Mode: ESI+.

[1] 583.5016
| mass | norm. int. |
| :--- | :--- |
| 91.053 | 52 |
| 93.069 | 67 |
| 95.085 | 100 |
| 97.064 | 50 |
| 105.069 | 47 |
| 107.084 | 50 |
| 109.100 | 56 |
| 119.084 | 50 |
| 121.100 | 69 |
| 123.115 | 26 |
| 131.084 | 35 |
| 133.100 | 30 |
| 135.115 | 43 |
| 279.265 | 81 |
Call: Tentative composition C39H67O3+. Retention time: 3001 s.
Peak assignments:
  91.053 C7H7+
  93.069 C7H9+
  95.085 C7H11+
  97.064 C6H9O+
  105.069 C8H9+
  107.084 C8H11+
  109.100 C8H13+
  119.084 C9H11+
  121.100 C9H13+
  123.115 C9H15+
  131.084 C10H11+
  133.100 C10H13+
  135.115 C10H15+
  279.265 C19H35O+

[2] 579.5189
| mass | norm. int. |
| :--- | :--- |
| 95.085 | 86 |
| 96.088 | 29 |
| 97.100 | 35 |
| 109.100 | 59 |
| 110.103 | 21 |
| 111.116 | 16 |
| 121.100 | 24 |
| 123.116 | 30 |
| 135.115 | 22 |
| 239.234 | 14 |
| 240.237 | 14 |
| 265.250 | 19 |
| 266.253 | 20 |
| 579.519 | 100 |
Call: Candidate ion formulas, none certain: C39H67N2O+, score 0.29. Fragments with one fitting formula: 135.115 C10H15+, 123.116 C9H15+, 121.100 C9H13+, 111.116 C8H15+, 109.100 C8H13+, 97.100 C7H13+, 95.085 C7H11+. Retention time: 3005 s.

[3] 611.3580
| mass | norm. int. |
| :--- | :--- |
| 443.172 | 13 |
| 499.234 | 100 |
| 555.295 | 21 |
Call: Tentative composition C40H52O3P+. Retention time: 3017 s.
Chance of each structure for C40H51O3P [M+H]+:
  CC(C)(C)c1ccc(OP(Oc2ccc(-c3ccccc3)cc2)Oc2ccc(C(C)(C)C)cc2C(C)(C)C)c(C(C)(C)C)c1 (in silico): 10%
  not listed: 90%
Peak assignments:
  443.172 C28H28O3P+
  499.234 C32H36O3P+
  555.295 C36H44O3P+ loss of C4H8

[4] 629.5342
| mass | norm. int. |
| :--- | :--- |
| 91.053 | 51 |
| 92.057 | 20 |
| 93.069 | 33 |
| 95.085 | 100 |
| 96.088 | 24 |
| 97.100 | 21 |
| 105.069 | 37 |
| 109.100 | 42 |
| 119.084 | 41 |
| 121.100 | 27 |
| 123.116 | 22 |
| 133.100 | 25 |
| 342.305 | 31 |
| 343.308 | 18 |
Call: Candidate ion formulas, none certain: C43H69N2O+, score 0.09. Fragments with one fitting formula: 133.100 C10H13+, 123.116 C9H15+, 121.100 C9H13+, 119.084 C9H11+, 109.100 C8H13+, 105.069 C8H9+, 97.100 C7H13+, 95.085 C7H11+, 93.069 C7H9+, 91.053 C7H7+. Possible markers: 91.053 (benzyl or tropylium). Retention time: 3019 s.

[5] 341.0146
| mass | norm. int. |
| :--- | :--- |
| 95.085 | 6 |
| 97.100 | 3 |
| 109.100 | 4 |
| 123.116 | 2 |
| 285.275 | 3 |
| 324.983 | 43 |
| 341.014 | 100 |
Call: Candidate ion formulas, none certain: C10H15O9P2+, score 0.12. Fragments with one fitting formula: 123.116 C9H15+, 109.100 C8H13+, 97.100 C7H13+, 95.085 C7H11+. Retention time: 3042 s.

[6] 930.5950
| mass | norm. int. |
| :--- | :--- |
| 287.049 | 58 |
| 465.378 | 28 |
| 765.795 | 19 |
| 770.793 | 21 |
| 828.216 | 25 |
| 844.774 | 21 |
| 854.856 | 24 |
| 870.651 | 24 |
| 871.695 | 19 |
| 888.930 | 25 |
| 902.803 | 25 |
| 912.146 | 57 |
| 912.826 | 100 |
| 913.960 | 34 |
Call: Tentative composition C49H89NO13P+. Another ion of the same compound would help confirm this. Much of the strong signal is not assigned to this ion. Retention time: 3046 s.

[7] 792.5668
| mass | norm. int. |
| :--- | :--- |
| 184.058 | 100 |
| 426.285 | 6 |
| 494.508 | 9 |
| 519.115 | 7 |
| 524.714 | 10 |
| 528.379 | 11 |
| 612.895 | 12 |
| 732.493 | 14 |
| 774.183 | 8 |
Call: Tentatively the lipid PS 36:0 (C42H82NO10P, [M+H]+). Retention time: 3052 s.
Peak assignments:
  184.058 C8H10NO4+

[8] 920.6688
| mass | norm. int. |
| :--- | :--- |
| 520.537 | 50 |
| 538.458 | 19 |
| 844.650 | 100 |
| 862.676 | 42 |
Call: Tentative composition C48H94N3O13+. A better scan would help confirm this. Retention time: 3054 s.

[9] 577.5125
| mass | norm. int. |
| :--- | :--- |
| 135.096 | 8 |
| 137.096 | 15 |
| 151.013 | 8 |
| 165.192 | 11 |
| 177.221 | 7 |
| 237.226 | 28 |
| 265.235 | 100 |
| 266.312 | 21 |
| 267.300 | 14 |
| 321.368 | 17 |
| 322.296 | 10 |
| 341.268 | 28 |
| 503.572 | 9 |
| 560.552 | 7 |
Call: Ion formula C37H69O4+; adduct and structure open. A better scan would help confirm this. Retention time: 3055 s.

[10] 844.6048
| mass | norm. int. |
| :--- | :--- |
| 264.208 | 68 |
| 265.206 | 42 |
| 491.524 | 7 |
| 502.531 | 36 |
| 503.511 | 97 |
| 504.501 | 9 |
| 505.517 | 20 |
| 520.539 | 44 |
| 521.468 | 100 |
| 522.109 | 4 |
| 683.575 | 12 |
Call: Tentative composition C46H86NO12+. A better scan would help confirm this. Retention time: 3060 s.

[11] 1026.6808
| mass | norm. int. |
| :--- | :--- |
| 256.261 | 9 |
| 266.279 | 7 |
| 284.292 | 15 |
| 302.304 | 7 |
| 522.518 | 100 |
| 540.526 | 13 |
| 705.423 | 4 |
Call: Tentative composition C52H100NO18+. Much of the strong signal is not assigned to this ion. Retention time: 3081 s.

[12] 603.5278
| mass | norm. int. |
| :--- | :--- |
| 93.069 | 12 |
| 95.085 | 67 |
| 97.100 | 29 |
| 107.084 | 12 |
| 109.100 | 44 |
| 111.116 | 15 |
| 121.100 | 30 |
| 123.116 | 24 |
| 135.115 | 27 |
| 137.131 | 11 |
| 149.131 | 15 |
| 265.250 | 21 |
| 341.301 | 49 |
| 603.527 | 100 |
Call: Ion C39H71O4+, likely [M+H-H2O]+ of C39H72O5; structure open. Retention time: 3089 s.
Peak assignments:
  93.069 C7H9+
  95.085 C7H11+
  97.100 C7H13+
  107.084 C8H11+
  109.100 C8H13+
  111.116 C8H15+
  121.100 C9H13+
  123.116 C9H15+
  135.115 C10H15+
  137.131 C10H17+
  149.131 C11H17+
  265.250 C18H33O+
  341.301 C21H41O3+
  603.527 precursor

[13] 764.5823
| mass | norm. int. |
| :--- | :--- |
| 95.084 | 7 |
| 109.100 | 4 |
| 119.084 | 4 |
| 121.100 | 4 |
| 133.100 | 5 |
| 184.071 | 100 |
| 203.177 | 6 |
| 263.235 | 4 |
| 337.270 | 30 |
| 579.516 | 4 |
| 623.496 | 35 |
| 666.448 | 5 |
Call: Fragments with one fitting formula: 133.100 C10H13+, 95.084 C7H11+. Retention time: 3104 s.

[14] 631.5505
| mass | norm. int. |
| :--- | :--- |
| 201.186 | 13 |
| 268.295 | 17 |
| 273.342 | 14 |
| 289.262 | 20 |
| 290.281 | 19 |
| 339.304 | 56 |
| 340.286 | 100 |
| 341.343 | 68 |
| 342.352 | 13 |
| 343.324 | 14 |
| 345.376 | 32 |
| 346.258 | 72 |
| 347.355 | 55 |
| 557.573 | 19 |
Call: Unassigned. Retention time: 3106 s.

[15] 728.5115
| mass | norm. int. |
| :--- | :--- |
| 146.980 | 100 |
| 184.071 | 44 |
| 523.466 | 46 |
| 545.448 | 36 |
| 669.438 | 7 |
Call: Ion C38H76NNaO8P+, likely [M+Na]+ of C38H76NO8P; structure open. Retention time: 3116 s.
Peak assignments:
  146.980 C2H5NaO4P+
  523.466 C33H63O4+
  545.448 C33H62NaO4+
  669.438 C35H67NaO8P+ loss of C3H9N

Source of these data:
Organism: Homo sapiens
Instrument: LTQ Orbitrap Velos
Preparation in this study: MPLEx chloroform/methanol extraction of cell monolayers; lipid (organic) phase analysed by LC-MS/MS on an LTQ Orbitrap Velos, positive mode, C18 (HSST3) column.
This injection: strain: Calu-3; time: 12 h; extract: MPLEx chloroform/methanol, organic phase (lipids); method: lipidomics LC-MS/MS, positive mode, C18 column, LTQ Orbitrap Velos; material: cultured lung cells, lipid extract; treatment: pandemic H1N1 influenza virus (Cal04)
Dataset: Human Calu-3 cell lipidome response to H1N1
